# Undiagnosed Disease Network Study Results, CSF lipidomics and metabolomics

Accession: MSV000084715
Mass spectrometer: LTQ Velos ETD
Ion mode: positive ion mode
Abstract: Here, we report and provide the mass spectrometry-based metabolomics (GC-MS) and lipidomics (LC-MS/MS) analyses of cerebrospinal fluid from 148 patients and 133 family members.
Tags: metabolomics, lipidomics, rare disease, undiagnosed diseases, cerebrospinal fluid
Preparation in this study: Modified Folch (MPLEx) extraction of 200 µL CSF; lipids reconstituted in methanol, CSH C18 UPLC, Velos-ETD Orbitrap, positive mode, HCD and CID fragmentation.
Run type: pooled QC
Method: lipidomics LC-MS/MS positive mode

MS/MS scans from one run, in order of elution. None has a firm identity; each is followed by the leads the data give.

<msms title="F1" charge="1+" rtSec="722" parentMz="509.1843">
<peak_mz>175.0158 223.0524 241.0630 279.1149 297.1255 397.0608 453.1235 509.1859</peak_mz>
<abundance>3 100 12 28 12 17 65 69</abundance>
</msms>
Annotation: Reads as metal adduct ion.

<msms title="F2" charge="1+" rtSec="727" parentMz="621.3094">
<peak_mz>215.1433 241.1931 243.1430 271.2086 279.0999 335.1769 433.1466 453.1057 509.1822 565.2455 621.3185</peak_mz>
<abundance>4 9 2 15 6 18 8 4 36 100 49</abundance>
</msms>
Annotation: Composition C33H51O7P2+; not identified further. This scan alone may not settle the call.

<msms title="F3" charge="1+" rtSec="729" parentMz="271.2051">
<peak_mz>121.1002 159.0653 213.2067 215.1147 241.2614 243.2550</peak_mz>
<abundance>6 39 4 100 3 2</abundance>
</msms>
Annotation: Ion formula probably C19H27O+. This scan alone may not settle the call. Much of the strong signal is not assigned to this ion.
